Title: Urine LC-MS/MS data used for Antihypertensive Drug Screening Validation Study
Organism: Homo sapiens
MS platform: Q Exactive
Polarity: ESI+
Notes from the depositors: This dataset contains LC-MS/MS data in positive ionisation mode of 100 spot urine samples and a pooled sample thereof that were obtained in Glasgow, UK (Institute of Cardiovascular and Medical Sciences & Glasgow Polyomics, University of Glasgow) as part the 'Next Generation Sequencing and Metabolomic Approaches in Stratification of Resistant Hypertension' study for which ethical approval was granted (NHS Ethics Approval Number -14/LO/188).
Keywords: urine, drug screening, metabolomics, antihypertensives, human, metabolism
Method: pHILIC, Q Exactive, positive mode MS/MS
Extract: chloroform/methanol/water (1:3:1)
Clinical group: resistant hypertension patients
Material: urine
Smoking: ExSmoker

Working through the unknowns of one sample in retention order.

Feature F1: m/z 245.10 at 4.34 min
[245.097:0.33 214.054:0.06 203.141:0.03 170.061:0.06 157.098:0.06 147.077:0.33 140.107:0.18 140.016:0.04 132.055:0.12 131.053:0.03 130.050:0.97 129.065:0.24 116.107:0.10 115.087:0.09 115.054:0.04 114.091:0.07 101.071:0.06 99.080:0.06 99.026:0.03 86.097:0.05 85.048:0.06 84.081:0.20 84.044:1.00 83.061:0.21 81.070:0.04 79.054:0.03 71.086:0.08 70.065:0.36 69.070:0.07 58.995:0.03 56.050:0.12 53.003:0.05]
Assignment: Small ions: 140.107 C8H14NO+, 129.065 C5H9N2O2+, 115.087 C5H11N2O+, 114.091 C6H12NO+, 101.071 C4H9N2O+, 99.080 C6H11O+, 86.097 C5H12N+, 84.081 C5H10N+, 84.044 C4H6NO+, 83.061 C4H7N2+, 71.086 C5H11+, 70.065 C4H8N+, 69.070 C5H9+, 56.050 C3H6N+. No confident formula. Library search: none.

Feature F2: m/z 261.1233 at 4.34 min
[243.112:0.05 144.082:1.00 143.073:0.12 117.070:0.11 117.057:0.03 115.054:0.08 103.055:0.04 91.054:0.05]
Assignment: Small ions: 117.070 C9H9+, 115.054 C9H7+. No confident formula. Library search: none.

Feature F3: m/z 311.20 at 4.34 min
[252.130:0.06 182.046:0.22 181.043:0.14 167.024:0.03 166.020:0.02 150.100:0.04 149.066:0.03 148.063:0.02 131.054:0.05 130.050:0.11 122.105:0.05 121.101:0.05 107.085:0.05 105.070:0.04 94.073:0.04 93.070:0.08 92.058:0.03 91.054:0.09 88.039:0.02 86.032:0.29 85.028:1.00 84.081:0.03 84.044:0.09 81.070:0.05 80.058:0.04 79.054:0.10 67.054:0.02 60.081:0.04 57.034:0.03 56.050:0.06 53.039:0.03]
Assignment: Small ions: 121.101 C9H13+, 93.070 C7H9+, 91.054 C7H7+, 85.028 C4H5O2+, 84.044 C4H6NO+, 79.054 C6H7+, 56.050 C3H6N+. No confident formula. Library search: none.

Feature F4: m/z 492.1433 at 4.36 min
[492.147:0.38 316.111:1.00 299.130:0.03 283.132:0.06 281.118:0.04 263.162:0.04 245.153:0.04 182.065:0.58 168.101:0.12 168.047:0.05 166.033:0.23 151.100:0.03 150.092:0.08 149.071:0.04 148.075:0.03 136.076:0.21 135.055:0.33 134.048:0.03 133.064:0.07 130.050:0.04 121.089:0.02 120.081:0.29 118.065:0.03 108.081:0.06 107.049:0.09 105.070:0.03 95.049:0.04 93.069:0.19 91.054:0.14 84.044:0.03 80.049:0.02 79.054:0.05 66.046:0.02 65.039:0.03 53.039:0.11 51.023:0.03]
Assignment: Small ions: 150.092 C9H12NO+, 136.076 C8H10NO+, 120.081 C8H10N+, 108.081 C7H10N+, 107.049 C7H7O+, 93.069 C7H9+, 91.054 C7H7+, 53.039 C4H5+. No confident formula. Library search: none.

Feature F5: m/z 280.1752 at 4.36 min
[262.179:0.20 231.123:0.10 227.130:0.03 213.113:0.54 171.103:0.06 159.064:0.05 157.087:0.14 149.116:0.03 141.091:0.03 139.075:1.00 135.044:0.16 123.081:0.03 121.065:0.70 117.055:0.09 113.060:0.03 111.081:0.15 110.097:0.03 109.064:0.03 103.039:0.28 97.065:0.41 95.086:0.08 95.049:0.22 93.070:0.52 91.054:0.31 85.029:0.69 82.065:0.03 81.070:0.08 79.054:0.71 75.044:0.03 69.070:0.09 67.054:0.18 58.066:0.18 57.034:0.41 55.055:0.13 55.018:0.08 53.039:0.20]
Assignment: Small ions: 117.055 C5H9O3+, 103.039 C4H7O3+, 95.049 C6H7O+, 81.070 C6H9+, 79.054 C6H7+, 69.070 C5H9+, 67.054 C5H7+, 58.066 C3H8N+, 57.034 C3H5O+, 55.055 C4H7+, 55.018 C3H3O+, 53.039 C4H5+. No confident formula. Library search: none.

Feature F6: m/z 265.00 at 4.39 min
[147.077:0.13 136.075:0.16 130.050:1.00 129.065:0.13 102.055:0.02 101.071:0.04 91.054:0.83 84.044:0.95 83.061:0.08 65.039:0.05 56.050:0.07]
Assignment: Small ions: 65.039 C5H5+, 56.050 C3H6N+. No confident formula. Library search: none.

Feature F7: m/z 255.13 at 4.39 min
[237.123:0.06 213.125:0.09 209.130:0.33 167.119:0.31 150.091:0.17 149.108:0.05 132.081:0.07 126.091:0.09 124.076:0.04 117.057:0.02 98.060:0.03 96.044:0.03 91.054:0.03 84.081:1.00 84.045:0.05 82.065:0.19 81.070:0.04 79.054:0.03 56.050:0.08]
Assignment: Small ions: 126.091 C7H12NO+, 84.081 C5H10N+, 84.045 C4H6NO+, 82.065 C5H8N+, 56.050 C3H6N+. No confident formula. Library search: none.

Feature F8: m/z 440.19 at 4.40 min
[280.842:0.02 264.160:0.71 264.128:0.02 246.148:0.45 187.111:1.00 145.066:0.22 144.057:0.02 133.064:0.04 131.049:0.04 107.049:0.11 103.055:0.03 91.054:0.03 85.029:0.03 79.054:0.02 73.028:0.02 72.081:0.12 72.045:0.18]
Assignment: Small ions: 107.049 C7H7O+, 72.081 C4H10N+, 72.045 C3H6NO+. No confident formula. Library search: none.

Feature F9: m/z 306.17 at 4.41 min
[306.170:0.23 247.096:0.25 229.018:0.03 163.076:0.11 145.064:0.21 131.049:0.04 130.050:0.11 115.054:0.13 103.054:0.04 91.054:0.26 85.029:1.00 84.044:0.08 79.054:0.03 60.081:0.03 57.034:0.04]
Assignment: Small ions: 130.050 C5H8NO3+, 115.054 C9H7+, 91.054 C7H7+, 85.029 C4H5O2+, 84.044 C4H6NO+. No confident formula. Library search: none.

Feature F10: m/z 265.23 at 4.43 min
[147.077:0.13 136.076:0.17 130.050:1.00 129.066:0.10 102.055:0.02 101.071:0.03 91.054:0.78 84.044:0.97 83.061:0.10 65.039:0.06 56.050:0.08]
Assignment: Small ions: 65.039 C5H5+, 56.050 C3H6N+. No confident formula. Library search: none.

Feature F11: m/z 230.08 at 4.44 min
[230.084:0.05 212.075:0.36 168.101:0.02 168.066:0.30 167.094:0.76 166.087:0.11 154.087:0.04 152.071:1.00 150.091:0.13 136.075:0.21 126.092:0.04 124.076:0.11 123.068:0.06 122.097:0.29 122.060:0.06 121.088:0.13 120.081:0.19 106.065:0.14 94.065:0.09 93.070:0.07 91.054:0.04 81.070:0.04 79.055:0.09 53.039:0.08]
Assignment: Small ions: 168.066 C8H10NO3+, 166.087 C9H12NO2+, 152.071 C8H10NO2+, 150.091 C9H12NO+, 136.075 C8H10NO+, 124.076 C7H10NO+, 122.060 C7H8NO+, 106.065 C7H8N+, 94.065 C6H8N+, 93.070 C7H9+, 79.055 C6H7+, 53.039 C4H5+. No confident formula. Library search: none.

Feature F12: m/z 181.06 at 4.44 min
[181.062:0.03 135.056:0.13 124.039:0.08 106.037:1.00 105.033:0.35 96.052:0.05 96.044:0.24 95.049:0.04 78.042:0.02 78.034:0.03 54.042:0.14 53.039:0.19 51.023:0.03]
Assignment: Small ions: 124.039 C6H6NO2+, 96.044 C5H6NO+, 53.039 C4H5+. No confident formula. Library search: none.

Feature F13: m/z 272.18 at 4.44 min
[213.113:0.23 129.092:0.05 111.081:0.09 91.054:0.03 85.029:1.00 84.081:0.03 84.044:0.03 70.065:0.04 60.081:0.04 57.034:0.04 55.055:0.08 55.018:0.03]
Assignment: Small ions: 111.081 C7H11O+, 55.055 C4H7+. No confident formula. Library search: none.

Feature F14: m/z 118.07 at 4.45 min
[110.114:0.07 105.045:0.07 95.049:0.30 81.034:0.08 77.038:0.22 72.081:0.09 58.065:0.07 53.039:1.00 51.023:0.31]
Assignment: Small ions: 72.081 C4H10N+, 58.065 C3H8N+. No confident formula. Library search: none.

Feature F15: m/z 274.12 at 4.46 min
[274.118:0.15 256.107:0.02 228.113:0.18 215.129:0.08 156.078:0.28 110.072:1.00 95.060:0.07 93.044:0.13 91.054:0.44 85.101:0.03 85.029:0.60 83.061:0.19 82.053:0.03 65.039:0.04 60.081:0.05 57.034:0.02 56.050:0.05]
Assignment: Small ions: 110.072 C5H8N3+, 95.060 C5H7N2+, 93.044 C5H5N2+, 91.054 C7H7+, 85.029 C4H5O2+, 83.061 C4H7N2+, 56.050 C3H6N+. No confident formula. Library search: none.

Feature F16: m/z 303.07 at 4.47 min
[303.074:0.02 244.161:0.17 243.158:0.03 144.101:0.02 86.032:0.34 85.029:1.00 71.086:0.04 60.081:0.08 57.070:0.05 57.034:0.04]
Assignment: Small ions: 85.029 C4H5O2+, 60.081 C3H10N+. No confident formula. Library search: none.
